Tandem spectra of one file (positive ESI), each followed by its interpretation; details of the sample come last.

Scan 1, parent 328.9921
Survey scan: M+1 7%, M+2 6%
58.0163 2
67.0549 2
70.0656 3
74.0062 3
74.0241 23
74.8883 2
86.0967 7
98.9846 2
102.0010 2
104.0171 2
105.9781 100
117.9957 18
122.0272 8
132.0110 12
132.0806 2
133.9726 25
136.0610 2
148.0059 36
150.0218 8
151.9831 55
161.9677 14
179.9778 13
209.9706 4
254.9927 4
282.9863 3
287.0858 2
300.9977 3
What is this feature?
By mass alone: 86.0967 C5H12N+, 74.0241 C2H4NO2+. Formula: undetermined. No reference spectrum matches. Elutes at 6.8 min. Collision energy 30.

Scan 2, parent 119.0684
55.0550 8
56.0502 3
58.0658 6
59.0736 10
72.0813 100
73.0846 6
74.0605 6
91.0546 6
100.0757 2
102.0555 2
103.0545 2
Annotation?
Ion formula probably C8H8N+. The selected precursor is its M+1 isotope peak. The spectrum may be mixed. Elutes at 6.8 min. Collision energy 30.

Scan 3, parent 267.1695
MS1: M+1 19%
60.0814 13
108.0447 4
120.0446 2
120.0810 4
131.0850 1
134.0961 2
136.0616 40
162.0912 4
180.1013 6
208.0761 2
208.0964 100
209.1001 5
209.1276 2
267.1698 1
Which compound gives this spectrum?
Mass differences fit C3H9N to 208.0964. By mass alone: 60.0814 C3H10N+. Formula: undetermined. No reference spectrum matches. Elutes at 6.9 min. Collision energy 30.

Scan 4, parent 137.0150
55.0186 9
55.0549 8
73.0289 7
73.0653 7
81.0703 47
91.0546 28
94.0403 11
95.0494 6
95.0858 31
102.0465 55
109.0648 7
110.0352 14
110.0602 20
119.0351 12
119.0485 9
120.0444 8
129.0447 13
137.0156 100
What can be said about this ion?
Composition C8H6Cl+; not identified further. This ion alone may not settle the call. The spectrum may be mixed. Elutes at 6.7 min. Collision energy 30.

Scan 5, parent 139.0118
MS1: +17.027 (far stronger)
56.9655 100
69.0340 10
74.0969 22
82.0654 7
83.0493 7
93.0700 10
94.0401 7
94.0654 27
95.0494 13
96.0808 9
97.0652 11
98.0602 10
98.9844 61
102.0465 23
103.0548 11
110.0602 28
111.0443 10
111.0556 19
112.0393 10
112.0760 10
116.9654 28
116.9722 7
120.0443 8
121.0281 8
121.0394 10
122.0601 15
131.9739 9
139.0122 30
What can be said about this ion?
Formula: undetermined. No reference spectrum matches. Elutes at 6.8 min. Collision energy 30.

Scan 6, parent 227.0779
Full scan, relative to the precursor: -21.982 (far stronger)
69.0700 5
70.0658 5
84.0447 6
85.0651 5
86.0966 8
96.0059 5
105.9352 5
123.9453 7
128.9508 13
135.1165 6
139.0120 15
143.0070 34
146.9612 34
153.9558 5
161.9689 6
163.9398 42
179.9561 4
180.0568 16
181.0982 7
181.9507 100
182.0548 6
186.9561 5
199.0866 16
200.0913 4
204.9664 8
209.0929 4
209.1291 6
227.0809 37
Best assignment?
By mass alone: 86.0966 C5H12N+, 84.0447 C4H6NO+. Formula: undetermined. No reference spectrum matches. Elutes at 6.8 min. Collision energy 30.

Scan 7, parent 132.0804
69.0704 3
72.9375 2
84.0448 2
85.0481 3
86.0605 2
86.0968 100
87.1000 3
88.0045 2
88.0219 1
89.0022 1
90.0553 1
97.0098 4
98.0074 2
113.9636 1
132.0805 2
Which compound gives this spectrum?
Composition C9H10N+; not identified further. Some main peaks are unassigned, so the spectrum may be mixed. The spectrum may be mixed. Elutes at 6.7 min. Collision energy 30.

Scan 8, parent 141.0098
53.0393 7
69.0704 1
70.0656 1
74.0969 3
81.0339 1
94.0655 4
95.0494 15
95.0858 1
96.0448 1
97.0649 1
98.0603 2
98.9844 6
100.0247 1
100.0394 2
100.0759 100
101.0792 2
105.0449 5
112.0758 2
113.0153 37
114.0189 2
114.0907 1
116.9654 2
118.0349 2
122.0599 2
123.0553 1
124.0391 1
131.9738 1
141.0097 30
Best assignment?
Ion formula probably C7H6ClO+. The call may need more than this one scan. Some main peaks are unassigned, so the spectrum may be mixed. Elutes at 6.7 min. Collision energy 30.

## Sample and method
Organism: Mus musculus
MS platform: Thermo Q Exactive Orbitrap
Treatment: unilateral ischemia-reperfusion (UIR)
Time: day 21 after surgery
Strain: C57BL/6
Material: kidney
Method: positive mode
Run details: fg-4592(10 mg/kg): 10
Project: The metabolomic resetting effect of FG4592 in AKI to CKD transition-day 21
